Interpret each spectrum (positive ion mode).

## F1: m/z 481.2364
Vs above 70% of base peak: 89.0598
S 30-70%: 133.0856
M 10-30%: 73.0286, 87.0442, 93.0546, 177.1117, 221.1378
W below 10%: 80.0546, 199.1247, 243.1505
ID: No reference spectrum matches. Formula: undetermined. Small ions: 133.0856 C6H13O3+, 93.0546 C3H9O3+, 89.0598 C4H9O2+, 87.0442 C4H7O2+, 73.0286 C3H5O2+. Collision energy 28.

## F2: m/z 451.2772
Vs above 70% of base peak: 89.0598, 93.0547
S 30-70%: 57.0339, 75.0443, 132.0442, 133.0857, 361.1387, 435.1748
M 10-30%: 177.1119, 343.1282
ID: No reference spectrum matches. Formula: undetermined. Small ions: 133.0857 C6H13O3+, 93.0547 C3H9O3+, 89.0598 C4H9O2+, 75.0443 C3H7O2+, 57.0339 C3H5O+. Collision energy 28.

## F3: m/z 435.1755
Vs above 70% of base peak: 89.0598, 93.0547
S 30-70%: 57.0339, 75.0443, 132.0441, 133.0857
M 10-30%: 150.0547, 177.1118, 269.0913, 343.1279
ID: Tentative composition C21H27N2O8+. This ion alone may not settle the call. (p = 0.88). Collision energy 28.
Peak formulas, by exact mass: 343.1279 C18H19N2O5+ (C3H8O3 lost); 269.0913 C15H13N2O3+; 177.1118 C8H17O4+; 150.0547 C8H8NO2+; 133.0857 C6H13O3+; 132.0441 C8H6NO+; 93.0547 C3H9O3+; 89.0598 C4H9O2+; 75.0443 C3H7O2+; 57.0339 C3H5O+

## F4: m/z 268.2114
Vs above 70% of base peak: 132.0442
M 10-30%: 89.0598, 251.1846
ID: Tentative composition C12H30NO5+. Collision energy 28.

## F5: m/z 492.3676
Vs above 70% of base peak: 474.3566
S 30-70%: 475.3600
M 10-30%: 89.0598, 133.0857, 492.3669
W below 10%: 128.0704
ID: Tentative composition C29H50NO5+. (p = 0.82). Collision energy 28.
Peak formulas, by exact mass: 492.3669 C29H50NO5+ (precursor); 474.3566 C29H48NO4+ (H2O lost); 128.0704 C6H10NO2+

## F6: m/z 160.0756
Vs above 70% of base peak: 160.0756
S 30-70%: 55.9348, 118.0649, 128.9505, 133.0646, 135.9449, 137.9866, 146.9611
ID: Tentative composition C10H10NO+. Some main peaks are unassigned, so the spectrum may be mixed. Collision energy 28.

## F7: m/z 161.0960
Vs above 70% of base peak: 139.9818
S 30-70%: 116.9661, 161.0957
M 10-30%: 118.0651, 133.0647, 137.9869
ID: Tentative composition C11H13O+. This spectrum alone may not be enough to confirm it. Some main peaks are unassigned, so the spectrum may be mixed. Collision energy 28.

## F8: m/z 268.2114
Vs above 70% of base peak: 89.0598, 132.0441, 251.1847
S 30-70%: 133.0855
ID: Tentative composition C12H30NO5+. (p = 0.81). Collision energy 28.
Peak formulas, by exact mass: 251.1847 C12H27O5+ (NH3 lost); 133.0855 C6H13O3+; 89.0598 C4H9O2+

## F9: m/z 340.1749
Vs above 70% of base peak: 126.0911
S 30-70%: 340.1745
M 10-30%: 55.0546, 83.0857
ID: Tentative composition C17H26NO6+. (p = 0.86). Collision energy 28.
Peak formulas, by exact mass: 340.1745 C17H26NO6+ (precursor); 126.0911 C7H12NO+; 83.0857 C6H11+; 55.0546 C4H7+

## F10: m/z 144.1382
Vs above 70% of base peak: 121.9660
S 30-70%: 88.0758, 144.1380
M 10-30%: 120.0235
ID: C8H18NO+; most likely C8H17NO as [M+H]+. No structure assigned. Collision energy 28.

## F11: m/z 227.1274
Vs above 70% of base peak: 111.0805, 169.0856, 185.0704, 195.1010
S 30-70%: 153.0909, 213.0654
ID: Tentative composition C12H19O4+. (p = 0.89). Collision energy 28.
Peak formulas, by exact mass: 195.1010 C11H15O3+ (CH4O lost); 169.0856 C9H13O3+ (C3H6O lost); 153.0909 C9H13O2+ (C3H6O2 lost); 111.0805 C7H11O+

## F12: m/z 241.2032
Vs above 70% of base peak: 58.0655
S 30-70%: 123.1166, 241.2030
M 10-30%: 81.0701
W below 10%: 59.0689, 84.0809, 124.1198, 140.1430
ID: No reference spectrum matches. Formula: undetermined. Small ions: 140.1430 C9H18N+, 84.0809 C5H10N+, 58.0655 C3H8N+. Collision energy 28.

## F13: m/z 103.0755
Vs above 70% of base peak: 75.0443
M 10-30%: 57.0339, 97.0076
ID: Ion formula C5H11O2+; adduct and structure open. (p = 0.99). Collision energy 28.
Peak formulas, by exact mass: 75.0443 C3H7O2+ (C2H4 lost); 57.0339 C3H5O+ (C2H6O lost)
Ranked candidates for C5H10O2 [M+H]+: Ethyl propionate, CCOC(=O)CC 21%; Methyl butyrate, CCCC(=O)OC 5%; 2-ethoxy-3-methyloxirane, CCOC1OC1C 5%; other 69%

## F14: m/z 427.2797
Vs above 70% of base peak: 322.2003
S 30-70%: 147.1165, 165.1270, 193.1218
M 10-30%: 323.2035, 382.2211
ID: C22H39N2O6+; most likely C22H35NO6 as [M+NH4]+. No structure assigned. (p = 0.82). Collision energy 28.
Peak formulas, by exact mass: 382.2211 C20H32NO6+ (C2H7N lost); 322.2003 C18H28NO4+; 193.1218 C12H17O2+; 165.1270 C11H17O+; 147.1165 C11H15+

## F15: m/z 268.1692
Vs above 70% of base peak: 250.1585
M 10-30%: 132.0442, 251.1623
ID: C18H22NO+; most likely C18H21NO as [M+H]+. No structure assigned. (p = 0.96). Collision energy 28.
Peak formulas, by exact mass: 250.1585 C18H20N+ (H2O lost); 132.0442 C8H6NO+
Ranked candidates for C18H21NO [M+H]+: Azacyclonol, OC(c1ccccc1)(c1ccccc1)C1CCNCC1 34%; Pipradrol, OC(c1ccccc1)(c1ccccc1)C1CCCCN1 8%; other 58%

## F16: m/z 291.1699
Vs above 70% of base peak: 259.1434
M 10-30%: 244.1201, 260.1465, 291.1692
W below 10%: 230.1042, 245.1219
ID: C16H23N2O3+; most likely C16H22N2O3 as [M+H]+. No structure assigned. (p = 0.81). Collision energy 28.
Peak formulas, by exact mass: 291.1692 C16H23N2O3+ (precursor); 259.1434 C15H19N2O2+ (CH4O lost); 244.1201 C14H16N2O2+•

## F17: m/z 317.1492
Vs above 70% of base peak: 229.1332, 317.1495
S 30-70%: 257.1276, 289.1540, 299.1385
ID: C17H21N2O4+; most likely C17H20N2O4 as [M+H]+. No structure assigned. (p = 0.83). Collision energy 28.
Peak formulas, by exact mass: 317.1495 C17H21N2O4+ (precursor); 299.1385 C17H19N2O3+ (H2O lost); 289.1540 C16H21N2O3+ (CO lost); 257.1276 C15H17N2O2+ (C2H4O2 lost); 229.1332 C14H17N2O+ (C3H4O3 lost)

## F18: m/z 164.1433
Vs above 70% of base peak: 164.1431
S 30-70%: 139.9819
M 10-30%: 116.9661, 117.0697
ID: Tentative composition C11H18N+. Collision energy 28.

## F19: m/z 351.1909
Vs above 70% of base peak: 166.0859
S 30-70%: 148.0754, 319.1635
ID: C18H27N2O5+; most likely C18H26N2O5 as [M+H]+. No structure assigned. (p = 0.88). Collision energy 28.
Peak formulas, by exact mass: 166.0859 C9H12NO2+; 148.0754 C9H10NO+

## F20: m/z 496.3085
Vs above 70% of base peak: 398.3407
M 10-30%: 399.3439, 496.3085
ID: Tentative composition C27H46NO5S+. Class: Steroids and steroid derivatives. (p = 0.52). Collision energy 28.
Peak formulas, by exact mass: 496.3085 C27H46NO5S+ (precursor); 398.3407 C27H44NO+ (H2O4S lost)

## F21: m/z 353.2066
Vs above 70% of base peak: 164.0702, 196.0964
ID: Tentative composition C18H29N2O5+. (p = 0.79). Collision energy 28.
Peak formulas, by exact mass: 196.0964 C10H14NO3+; 164.0702 C9H10NO2+

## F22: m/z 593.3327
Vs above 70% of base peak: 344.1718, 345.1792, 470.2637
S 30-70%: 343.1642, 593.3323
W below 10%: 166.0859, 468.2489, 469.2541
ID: C33H45N4O6+; most likely C33H44N4O6 as [M+H]+. No structure assigned. Collision energy 28.

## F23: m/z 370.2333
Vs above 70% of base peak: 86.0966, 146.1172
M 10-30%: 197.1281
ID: C18H32N3O5+; most likely C18H31N3O5 as [M+H]+. No structure assigned. (p = 0.81). Collision energy 28.
Peak formulas, by exact mass: 197.1281 C10H17N2O2+; 146.1172 C7H16NO2+; 86.0966 C5H12N+
Ranked candidates for C18H31N3O5 [M+H]+: CCC(C)C(NC(=O)C1CCC(=O)N1)C(=O)NC(CC(C)C)C(=O)OC (in silico) 6%; CCC(C)C(NC(=O)C1CCC(=O)N1)C(=O)NC(C(=O)OC)C(C)CC (in silico) 4%; other 90%

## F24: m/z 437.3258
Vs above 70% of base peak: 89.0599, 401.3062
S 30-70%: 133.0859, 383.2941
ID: Tentative composition C26H45O5+. Class: Steroids and steroid derivatives. (p = 0.68). Collision energy 28.
Peak formulas, by exact mass: 383.2941 C26H39O2+ (3 H2O lost)
Ranked candidates for C26H44O5 [M+H]+: CCC1C(O)C2C3CCC(C(C)CCC(=O)O)C3(C)CC(O)C2C2(C)CCC(O)CC12 35%; CCC1C(O)C2C(CC(O)C3(C)C(C(C)CCC(=O)O)CCC23)C2(C)CCC(O)CC12 7%; CCC1C(O)C2C(CCC3(C)C2CC(O)C3C(C)CCC(=O)O)C2(C)CCC(O)CC12 6%; CCOC(=O)CCC(C)C1CCC2C3C(O)C(O)C4CC(O)CCC4(C)C3CCC12C 4%; other 48%

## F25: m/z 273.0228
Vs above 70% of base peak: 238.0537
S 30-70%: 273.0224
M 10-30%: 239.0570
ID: Tentative composition C16H11Cl2+. (p = 0.66). Collision energy 28.
Peak formulas, by exact mass: 273.0224 C16H11Cl2+ (precursor); 238.0537 C16H11Cl+•

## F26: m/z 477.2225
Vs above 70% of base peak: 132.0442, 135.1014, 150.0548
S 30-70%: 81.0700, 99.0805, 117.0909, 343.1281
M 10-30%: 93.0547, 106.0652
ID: C24H33N2O8+; most likely C24H32N2O8 as [M+H]+. No structure assigned. Class: Benzene and substituted derivatives. (p = 0.72). Collision energy 28.
Peak formulas, by exact mass: 343.1281 C18H19N2O5+; 150.0548 C8H8NO2+; 135.1014 C6H15O3+; 132.0442 C8H6NO+; 117.0909 C6H13O2+; 106.0652 C7H8N+; 99.0805 C6H11O+; 93.0547 C3H9O3+; 81.0700 C6H9+

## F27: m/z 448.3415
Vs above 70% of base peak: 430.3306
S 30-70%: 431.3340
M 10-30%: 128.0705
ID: Ion formula C27H46NO4+; adduct and structure open. Class: Steroids and steroid derivatives. (p = 1.00). Collision energy 28.
Peak formulas, by exact mass: 430.3306 C27H44NO3+ (H2O lost); 128.0705 C6H10NO2+

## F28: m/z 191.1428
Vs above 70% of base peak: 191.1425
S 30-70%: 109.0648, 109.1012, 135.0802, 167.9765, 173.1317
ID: C13H19O+; most likely C13H18O as [M+H]+. No structure assigned. (p = 0.71). Collision energy 28.
Peak formulas, by exact mass: 191.1425 C13H19O+ (precursor); 173.1317 C13H17+ (H2O lost); 135.0802 C9H11O+ (C4H8 lost); 109.1012 C8H13+ (C5H6O lost); 109.0648 C7H9O+ (C6H10 lost)
Ranked candidates for C13H18O [M+H]+: Megastigmatrienone, C=CC=CC1C(C)=CC(=O)CC1(C)C 24%; 5,9-dimethyltricyclo[6.3.0.01,5]undec-3-en-2-one, CC1CCC23C(=O)C=CC2(C)CCC13 6%; 2,2,4,5-tetramethyl-3,5-dihydrochromene, CC1=C2C(=CC=CC2C)OC(C)(C)C1 4%; other 66%

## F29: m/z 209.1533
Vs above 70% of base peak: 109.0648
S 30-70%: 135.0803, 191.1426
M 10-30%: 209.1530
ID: C13H21O2+; most likely C13H20O2 as [M+H]+. No structure assigned. (p = 0.88). Collision energy 28.
Peak formulas, by exact mass: 209.1530 C13H21O2+ (precursor); 191.1426 C13H19O+ (H2O lost); 135.0803 C9H11O+ (C4H10O lost); 109.0648 C7H9O+
Ranked candidates for C13H20O2 [M+H]+: 2-[(S)-cyclohexyl(hydroxy)methyl]cyclohex-2-en-1-one, O=C1CCCC=C1C(O)C1CCCCC1 12%; 2-[(Z,1R)-1-hydroxyhept-4-enyl]cyclohex-2-en-1-one, CCC=CCCC(O)C1=CCCCC1=O 3%; other 85%

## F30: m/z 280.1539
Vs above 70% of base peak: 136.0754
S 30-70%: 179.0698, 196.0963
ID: Ion formula C15H22NO4+; adduct and structure open. Class: Carboxylic acids and derivatives. (p = 1.00). Collision energy 28.
Peak formulas, by exact mass: 196.0963 C10H14NO3+ (C5H8O lost); 179.0698 C10H11O3+; 136.0754 C8H10NO+

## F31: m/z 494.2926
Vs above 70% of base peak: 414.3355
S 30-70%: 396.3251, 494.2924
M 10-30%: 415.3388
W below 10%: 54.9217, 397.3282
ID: C27H44NO5S+; most likely C27H43NO5S as [M+H]+. No structure assigned. (p = 0.81). Collision energy 28.
Peak formulas, by exact mass: 494.2924 C27H44NO5S+ (precursor); 414.3355 C27H44NO2+ (SO3 lost); 396.3251 C27H42NO+ (H2O4S lost)

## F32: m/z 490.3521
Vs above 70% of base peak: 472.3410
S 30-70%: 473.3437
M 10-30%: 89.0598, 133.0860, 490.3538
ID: Tentative composition C29H48NO5+. (p = 0.58). Collision energy 28.
Peak formulas, by exact mass: 490.3538 C29H48NO5+ (precursor); 472.3410 C29H46NO4+ (H2O lost)

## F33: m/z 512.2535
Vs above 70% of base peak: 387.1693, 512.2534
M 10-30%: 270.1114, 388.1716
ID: Tentative composition C31H34N3O4+. (p = 0.52). Collision energy 28.
Peak formulas, by exact mass: 512.2534 C31H34N3O4+ (precursor); 387.1693 C24H23N2O3+; 270.1114 C16H16NO3+

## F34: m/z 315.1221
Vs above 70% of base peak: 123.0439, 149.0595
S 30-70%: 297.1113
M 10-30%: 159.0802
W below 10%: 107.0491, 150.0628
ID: C18H19O5+; most likely C18H18O5 as [M+H]+. No structure assigned. Class: Furanoid lignans. (p = 0.99). Collision energy 28.
Peak formulas, by exact mass: 297.1113 C18H17O4+ (H2O lost); 159.0802 C11H11O+; 149.0595 C9H9O2+; 123.0439 C7H7O2+; 107.0491 C7H7O+
Ranked candidates for C18H18O5 [M+H]+: 6'-Hydroxyenterolactone, O=C1OCC(Cc2cc(O)ccc2O)C1Cc1cccc(O)c1 6%; 4-Hydroxyenterolactone, O=C1OCC(Cc2cccc(O)c2)C1Cc1ccc(O)c(O)c1 5%; 2'-Hydroxyenterolactone, O=C1OCC(Cc2cccc(O)c2O)C1Cc1cccc(O)c1 5%; 4'-Hydroxyenterolactone, O=C1OCC(Cc2ccc(O)c(O)c2)C1Cc1cccc(O)c1 4%; other 80%
